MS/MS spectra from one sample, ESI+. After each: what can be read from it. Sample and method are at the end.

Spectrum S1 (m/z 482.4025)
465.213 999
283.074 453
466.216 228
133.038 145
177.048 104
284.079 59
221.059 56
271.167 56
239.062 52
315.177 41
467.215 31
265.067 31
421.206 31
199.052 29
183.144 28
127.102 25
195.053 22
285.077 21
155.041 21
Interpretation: Composition C25H56NO7+; not identified further. This scan alone may not settle the call. Much of the strong signal is not assigned to this ion. Elutes at 6.7 min.

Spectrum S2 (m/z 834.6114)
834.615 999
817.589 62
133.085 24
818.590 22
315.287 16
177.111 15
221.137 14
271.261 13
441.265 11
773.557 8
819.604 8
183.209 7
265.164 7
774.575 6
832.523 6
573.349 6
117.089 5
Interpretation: Tentative composition C41H88NO15+. Elutes at 6.7 min.
Peaks: 834.615: C41H88NO15+ (precursor); 817.589: C41H85O15+ loss of NH3; 773.557: C39H81O14+ loss of C2H7NO; 315.287: C19H39O3+; 271.261: C17H35O2+; 265.164: C12H25O6+; 221.137: C10H21O5+; 183.209: C13H27+; 177.111: C8H17O4+; 133.085: C6H13O3+; 117.089: C6H13O2+
Chance of each structure for C41H84O15 [M+NH4]+: CCCCCCCCCCCCCOCCOCCOCCOCCOCCOCCOCCOCCOCCOCCOCCOCCOCCOCCO, p=0.32; CC(C)CCCCCCCCCCOCCOCCOCCOCCOCCOCCOCCOCCOCCOCCOCCOCCOCCOCCO, p=0.08; other, p=0.60

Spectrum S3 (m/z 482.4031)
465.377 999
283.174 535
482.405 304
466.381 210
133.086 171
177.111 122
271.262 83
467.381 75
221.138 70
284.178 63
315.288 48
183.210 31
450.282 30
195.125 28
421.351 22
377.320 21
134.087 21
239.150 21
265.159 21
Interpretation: Ion C25H56NO7+, likely [M+NH4]+ of C25H52O7; structure open. Elutes at 6.7 min.
Peaks: 482.405: C25H56NO7+ (precursor); 465.377: C25H53O7+ loss of NH3; 283.174: C12H27O7+ loss of C13H29N
Chance of each structure for C25H52O7 [M+NH4]+: CCCCCCCCCCCCCOCCOCCOCCOCCOCCOCCO, p=0.33; CC(C)CCCCCCCCCCOCCOCCOCCOCCOCCOCCO, p=0.15; other, p=0.52

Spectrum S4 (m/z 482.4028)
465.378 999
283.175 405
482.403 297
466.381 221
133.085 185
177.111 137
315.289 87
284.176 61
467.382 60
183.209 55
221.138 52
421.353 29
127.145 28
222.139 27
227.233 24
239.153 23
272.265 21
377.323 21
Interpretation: Ion C25H56NO7+, likely [M+NH4]+ of C25H52O7; structure open. Elutes at 6.7 min.
Peaks: 482.403: C25H56NO7+ (precursor); 465.378: C25H53O7+ loss of NH3; 283.175: C12H27O7+ loss of C13H29N; 183.209: C13H27+
Chance of each structure for C25H52O7 [M+NH4]+: CCCCCCCCCCCCCOCCOCCOCCOCCOCCOCCO, p=0.33; CC(C)CCCCCCCCCCOCCOCCOCCOCCOCCOCCO, p=0.15; other, p=0.52

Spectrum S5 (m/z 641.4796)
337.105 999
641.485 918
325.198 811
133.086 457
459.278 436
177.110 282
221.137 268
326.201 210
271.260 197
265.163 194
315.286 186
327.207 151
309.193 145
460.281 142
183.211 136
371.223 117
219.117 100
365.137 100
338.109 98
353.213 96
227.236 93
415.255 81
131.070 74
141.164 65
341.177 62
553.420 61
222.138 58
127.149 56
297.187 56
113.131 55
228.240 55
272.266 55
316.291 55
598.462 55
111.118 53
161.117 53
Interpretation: Ion C33H69O11+, likely [M+H]+ of C33H68O11; structure open. Elutes at 6.7 min.
Peaks: 641.485: C33H69O11+ (precursor); 459.278: C20H43O11+ loss of C13H26; 415.255: C18H39O10+; 371.223: C16H35O9+; 353.213: C16H33O8+; 341.177: C14H29O9+; 325.198: C18H29O5+; 315.286: C19H39O3+; 309.193: C14H29O7+; 271.260: C17H35O2+; 265.163: C12H25O6+; 227.236: C15H31O+; 221.137: C10H21O5+; 219.117: C17H15+; 183.211: C13H27+; 177.110: C8H17O4+; 161.117: C8H17O3+; 141.164: C10H21+; 133.086: C6H13O3+; 131.070: C6H11O3+; 127.149: C9H19+; 113.131: C8H17+; 111.118: C8H15+
Chance of each structure for C33H68O11 [M+H]+: C13-Alcohol-10-ethoxylate, CCCCCCCCCCCCCOCCOCCOCCOCCOCCOCCOCCOCCOCCOCCO, p=0.23; CC(C)CCCCCCCCCCOCCOCCOCCOCCOCCOCCOCCOCCOCCOCCO, p=0.07; other, p=0.70

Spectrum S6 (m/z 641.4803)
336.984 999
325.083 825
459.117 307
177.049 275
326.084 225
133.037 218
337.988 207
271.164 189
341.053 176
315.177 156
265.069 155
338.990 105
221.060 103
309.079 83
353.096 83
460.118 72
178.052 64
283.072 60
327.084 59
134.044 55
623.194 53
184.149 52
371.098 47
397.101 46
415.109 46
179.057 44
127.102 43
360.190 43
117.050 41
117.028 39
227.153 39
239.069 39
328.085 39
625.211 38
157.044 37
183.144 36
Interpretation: Composition C33H69O11+; not identified further. This scan alone may not settle the call. Elutes at 6.7 min.

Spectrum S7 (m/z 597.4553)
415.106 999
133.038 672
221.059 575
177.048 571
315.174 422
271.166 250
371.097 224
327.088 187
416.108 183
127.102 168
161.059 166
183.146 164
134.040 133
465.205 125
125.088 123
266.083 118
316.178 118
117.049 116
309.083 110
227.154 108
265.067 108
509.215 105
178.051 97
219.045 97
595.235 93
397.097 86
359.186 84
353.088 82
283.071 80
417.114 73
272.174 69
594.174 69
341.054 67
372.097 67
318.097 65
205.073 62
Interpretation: Tentative composition C31H65O10+. This scan alone may not settle the call. Much of the strong signal is not assigned to this ion. Elutes at 6.7 min.

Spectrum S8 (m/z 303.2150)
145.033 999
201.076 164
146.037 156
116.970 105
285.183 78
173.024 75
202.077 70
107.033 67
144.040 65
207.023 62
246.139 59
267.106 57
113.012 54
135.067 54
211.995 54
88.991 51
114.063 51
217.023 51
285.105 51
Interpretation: Composition C16H31O5+; not identified further. This scan alone may not settle the call. Much of the strong signal is not assigned to this ion. Elutes at 6.7 min.

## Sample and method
Source: Homo sapiens
Instrument: maXis
Sample: material: skin swab
Dataset: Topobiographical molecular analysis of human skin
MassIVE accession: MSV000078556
